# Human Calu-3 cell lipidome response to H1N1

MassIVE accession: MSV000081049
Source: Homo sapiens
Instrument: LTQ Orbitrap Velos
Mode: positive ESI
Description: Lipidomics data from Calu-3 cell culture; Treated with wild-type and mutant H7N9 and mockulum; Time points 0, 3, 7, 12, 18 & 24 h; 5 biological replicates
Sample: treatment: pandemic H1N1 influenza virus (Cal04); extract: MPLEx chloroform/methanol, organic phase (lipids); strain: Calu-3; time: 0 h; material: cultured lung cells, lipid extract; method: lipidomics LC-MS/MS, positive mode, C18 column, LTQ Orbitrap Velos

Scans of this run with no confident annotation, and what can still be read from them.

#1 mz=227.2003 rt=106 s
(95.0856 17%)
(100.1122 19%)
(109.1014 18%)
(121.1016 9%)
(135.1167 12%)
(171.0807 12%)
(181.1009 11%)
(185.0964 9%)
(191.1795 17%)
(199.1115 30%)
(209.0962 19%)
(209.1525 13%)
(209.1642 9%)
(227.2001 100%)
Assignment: C14H27O2+; most likely C14H26O2 as [M+H]+. No structure assigned.

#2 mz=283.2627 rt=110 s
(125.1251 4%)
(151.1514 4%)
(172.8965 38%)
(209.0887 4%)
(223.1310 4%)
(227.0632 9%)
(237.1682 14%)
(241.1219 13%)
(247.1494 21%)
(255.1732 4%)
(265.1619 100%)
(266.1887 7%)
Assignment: Best ion formula, uncertain: C18H35O2+. A better scan would help confirm this. Much of the strong signal is not assigned to this ion.

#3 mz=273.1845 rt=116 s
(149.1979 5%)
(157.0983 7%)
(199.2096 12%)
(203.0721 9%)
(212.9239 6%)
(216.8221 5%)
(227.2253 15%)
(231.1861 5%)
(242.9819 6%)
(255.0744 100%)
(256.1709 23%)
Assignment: Best ion formula, uncertain: C18H25O2+. A better scan would help confirm this. Much of the strong signal is not assigned to this ion.

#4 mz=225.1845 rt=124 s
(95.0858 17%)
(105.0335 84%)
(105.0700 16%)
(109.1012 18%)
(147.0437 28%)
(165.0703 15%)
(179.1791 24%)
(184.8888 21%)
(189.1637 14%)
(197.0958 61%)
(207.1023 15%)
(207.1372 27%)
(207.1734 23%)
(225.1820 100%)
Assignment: C14H25O2+; most likely C14H24O2 as [M+H]+. No structure assigned.

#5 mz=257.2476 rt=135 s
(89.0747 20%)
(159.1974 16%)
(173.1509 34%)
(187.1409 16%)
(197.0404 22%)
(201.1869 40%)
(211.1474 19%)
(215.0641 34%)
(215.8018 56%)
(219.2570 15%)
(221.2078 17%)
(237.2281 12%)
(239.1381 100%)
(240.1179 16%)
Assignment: Best ion formula, uncertain: C16H33O2+. Much of the strong signal is not assigned to this ion.

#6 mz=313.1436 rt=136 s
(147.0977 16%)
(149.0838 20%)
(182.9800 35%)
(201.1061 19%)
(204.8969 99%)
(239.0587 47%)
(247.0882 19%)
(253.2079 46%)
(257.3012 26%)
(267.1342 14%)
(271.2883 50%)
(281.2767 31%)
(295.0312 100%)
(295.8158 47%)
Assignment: Best ion formula, uncertain: C19H21O4+. A better scan would help confirm this. Much of the strong signal is not assigned to this ion.

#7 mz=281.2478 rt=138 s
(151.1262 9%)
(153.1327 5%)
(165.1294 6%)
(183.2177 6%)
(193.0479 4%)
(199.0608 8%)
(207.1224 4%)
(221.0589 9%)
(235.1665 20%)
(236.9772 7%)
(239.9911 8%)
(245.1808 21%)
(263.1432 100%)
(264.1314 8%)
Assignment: The ion is C18H33O2+. A better scan would help confirm this. Much of the strong signal is not assigned to this ion.

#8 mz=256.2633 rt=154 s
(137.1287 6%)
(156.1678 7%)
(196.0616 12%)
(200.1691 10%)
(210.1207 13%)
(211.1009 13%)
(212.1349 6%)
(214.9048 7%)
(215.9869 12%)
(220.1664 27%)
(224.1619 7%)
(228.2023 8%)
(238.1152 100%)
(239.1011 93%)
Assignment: Best ion formula, uncertain: C16H34NO+. Much of the strong signal is not assigned to this ion.

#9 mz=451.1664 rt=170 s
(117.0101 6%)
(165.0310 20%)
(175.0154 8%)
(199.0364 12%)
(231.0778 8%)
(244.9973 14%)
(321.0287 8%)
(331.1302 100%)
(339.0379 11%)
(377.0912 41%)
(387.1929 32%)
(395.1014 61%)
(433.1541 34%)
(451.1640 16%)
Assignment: Candidate ion formulas, none certain: C19H33O8P2+ 0.20.

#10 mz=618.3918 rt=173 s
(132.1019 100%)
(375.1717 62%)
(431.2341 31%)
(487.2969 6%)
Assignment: Candidate ion formulas, none certain: C35H57NO6P+ 0.65. If right, neutral C35H56NO6P, [M+H]+. Assuming C35H57NO6P+: assigned ions: 487.2969 C29H44O4P+, 431.2341 C25H36O4P+, 375.1717 C21H28O4P+, 132.1019 C6H14NO2+.

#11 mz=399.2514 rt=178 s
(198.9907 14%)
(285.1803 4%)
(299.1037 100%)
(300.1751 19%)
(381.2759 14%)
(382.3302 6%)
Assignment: The ion is C18H40O7P+. A better scan would help confirm this. Much of the strong signal is not assigned to this ion.

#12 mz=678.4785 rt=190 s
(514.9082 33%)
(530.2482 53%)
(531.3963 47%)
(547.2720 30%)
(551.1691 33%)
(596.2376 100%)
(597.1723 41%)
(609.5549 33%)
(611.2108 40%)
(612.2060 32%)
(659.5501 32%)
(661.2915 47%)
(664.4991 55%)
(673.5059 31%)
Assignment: The ion is C35H68NO11+. A better scan would help confirm this.

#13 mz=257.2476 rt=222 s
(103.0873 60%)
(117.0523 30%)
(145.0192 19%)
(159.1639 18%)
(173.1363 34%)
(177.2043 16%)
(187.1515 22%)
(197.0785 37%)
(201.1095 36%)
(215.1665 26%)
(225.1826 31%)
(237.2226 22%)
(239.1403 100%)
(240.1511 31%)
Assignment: Best ion formula, uncertain: C16H33O2+. Much of the strong signal is not assigned to this ion.

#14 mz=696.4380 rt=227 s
(100.1120 7%)
(128.9534 24%)
(133.0861 100%) = C6H13O3+
(144.9270 6%)
(177.1118 11%) = C8H17O4+
(210.0500 20%)
(237.2314 4%)
(244.9176 6%)
Assignment: [M+NH4]+ of C30H62O16, probably HO-PEG15-OH, OCCOCCOCCOCCOCCOCCOCCOCCOCCOCCOCCOCCOCCOCCOCCO.
Chance of each structure for C30H62O16 [M+NH4]+: HO-PEG15-OH, OCCOCCOCCOCCOCCOCCOCCOCCOCCOCCOCCOCCOCCOCCOCCO (0.71); something else (0.29)

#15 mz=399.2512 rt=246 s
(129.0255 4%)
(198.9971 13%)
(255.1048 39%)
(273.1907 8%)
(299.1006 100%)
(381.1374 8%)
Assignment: The ion is C18H40O7P+. A better scan would help confirm this. Much of the strong signal is not assigned to this ion.
